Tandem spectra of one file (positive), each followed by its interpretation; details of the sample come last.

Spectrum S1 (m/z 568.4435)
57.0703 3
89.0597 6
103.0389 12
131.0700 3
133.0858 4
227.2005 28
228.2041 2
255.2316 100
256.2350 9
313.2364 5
Likely formula C29H58O9 ([M+NH4]+, ion C29H62NO9+). Estimated probability 0.78. Observed at 7.3 min.
Structure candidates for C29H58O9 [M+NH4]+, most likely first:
44% CCCCCCCCCCCC(=O)OCCOCCOCCOCCOCCOCCOCCOC(C)C
56% other
Peak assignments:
89.0597 = C4H9O2+
103.0389 = C4H7O3+
227.2005 = C14H27O2+
255.2316 = C16H31O2+

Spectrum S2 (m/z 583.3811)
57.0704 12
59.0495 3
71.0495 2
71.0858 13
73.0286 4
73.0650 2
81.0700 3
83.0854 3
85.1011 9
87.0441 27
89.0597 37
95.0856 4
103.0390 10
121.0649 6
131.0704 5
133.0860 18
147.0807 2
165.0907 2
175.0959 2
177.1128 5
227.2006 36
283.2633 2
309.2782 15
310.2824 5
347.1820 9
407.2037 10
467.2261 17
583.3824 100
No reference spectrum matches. No formula scored well. Small ions: 131.0704 C6H11O3+, 121.0649 C8H9O+, 103.0390 C4H7O3+, 95.0856 C7H11+, 89.0597 C4H9O2+, 87.0441 C4H7O2+, 85.1011 C6H13+, 83.0854 C6H11+, 81.0700 C6H9+, 73.0650 C4H9O+, 73.0286 C3H5O2+, 71.0858 C5H11+, 71.0495 C4H7O+, 59.0495 C3H7O+, 57.0704 C4H9+. Observed at 6.7 min.

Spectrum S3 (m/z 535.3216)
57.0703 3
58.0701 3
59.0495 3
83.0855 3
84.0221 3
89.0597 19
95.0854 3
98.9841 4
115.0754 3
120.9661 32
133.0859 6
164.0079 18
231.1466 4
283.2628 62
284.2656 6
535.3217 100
Ion formula probably C28H48NaO8+. This scan alone may not settle the call. Estimated probability 0.66. Observed at 7.9 min.
Peak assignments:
57.0703 = C4H9+
59.0495 = C3H7O+
83.0855 = C6H11+
95.0854 = C7H11+
115.0754 = C6H11O2+
164.0079 = C6H5NaO4+•
283.2628 = C18H35O2+
535.3217 = C28H48NaO8+ (precursor)

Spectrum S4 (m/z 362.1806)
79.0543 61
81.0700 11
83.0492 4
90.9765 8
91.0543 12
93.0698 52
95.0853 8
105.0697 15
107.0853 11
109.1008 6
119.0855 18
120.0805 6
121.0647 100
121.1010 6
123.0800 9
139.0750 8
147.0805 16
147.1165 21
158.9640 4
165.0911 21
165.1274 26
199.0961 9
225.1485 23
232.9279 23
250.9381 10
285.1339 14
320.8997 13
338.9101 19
Ion formula probably C16H28NO8+. Estimated probability 0.84. Observed at 4.7 min.
Peak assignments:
79.0543 = C6H7+
81.0700 = C6H9+
83.0492 = C5H7O+
91.0543 = C7H7+
93.0698 = C7H9+
95.0853 = C7H11+
105.0697 = C8H9+
107.0853 = C8H11+
109.1008 = C8H13+
119.0855 = C9H11+
121.0647 = C8H9O+
121.1010 = C9H13+
123.0800 = C8H11O+
139.0750 = C8H11O2+
147.0805 = C10H11O+
147.1165 = C11H15+
165.0911 = C10H13O2+
165.1274 = C11H17O+
199.0961 = C10H15O4+
225.1485 = C13H21O3+
285.1339 = C14H21O6+ (C2H7NO2 lost)

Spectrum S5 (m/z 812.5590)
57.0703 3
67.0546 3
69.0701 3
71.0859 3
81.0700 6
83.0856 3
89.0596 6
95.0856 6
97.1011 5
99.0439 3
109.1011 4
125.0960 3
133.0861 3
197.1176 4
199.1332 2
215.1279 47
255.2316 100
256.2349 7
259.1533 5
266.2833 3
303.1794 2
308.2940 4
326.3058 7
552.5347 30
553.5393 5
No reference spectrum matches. No formula scored well. Small ions: 97.1011 C7H13+, 95.0856 C7H11+, 89.0596 C4H9O2+, 81.0700 C6H9+. Observed at 7.8 min.

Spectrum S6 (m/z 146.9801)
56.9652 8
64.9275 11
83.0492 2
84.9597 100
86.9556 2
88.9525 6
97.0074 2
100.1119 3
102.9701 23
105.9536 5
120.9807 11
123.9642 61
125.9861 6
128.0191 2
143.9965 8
Likely inorganic or metal-containing ion. Estimated probability 0.80. Observed at 4.4 min.

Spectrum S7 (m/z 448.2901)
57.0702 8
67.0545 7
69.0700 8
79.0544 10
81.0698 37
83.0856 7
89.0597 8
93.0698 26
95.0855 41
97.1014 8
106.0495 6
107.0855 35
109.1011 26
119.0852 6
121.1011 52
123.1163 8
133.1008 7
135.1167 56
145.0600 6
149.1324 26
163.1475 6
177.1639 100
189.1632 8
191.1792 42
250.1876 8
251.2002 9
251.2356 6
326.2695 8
Ion formula probably C22H42NO8+. Estimated probability 0.69. Observed at 6.2 min.
Peak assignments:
57.0702 = C4H9+
67.0545 = C5H7+
69.0700 = C5H9+
79.0544 = C6H7+
81.0698 = C6H9+
83.0856 = C6H11+
89.0597 = C4H9O2+
93.0698 = C7H9+
95.0855 = C7H11+
97.1014 = C7H13+
107.0855 = C8H11+
109.1011 = C8H13+
119.0852 = C9H11+
121.1011 = C9H13+
123.1163 = C9H15+
135.1167 = C10H15+
149.1324 = C11H17+
163.1475 = C12H19+
177.1639 = C13H21+
189.1632 = C14H21+
191.1792 = C14H23+
251.2002 = C16H27O2+
251.2356 = C17H31O+
326.2695 = C19H36NO3+

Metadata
Organism or sample type: Homo sapiens
Mass spectrometer: Q Exactive
Study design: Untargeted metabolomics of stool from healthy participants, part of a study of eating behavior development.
Clinical group: healthy
Extract: ethanol-water (9:1)
Method: C18 RP-UHPLC, Q Exactive, positive mode
Material: stool
Title: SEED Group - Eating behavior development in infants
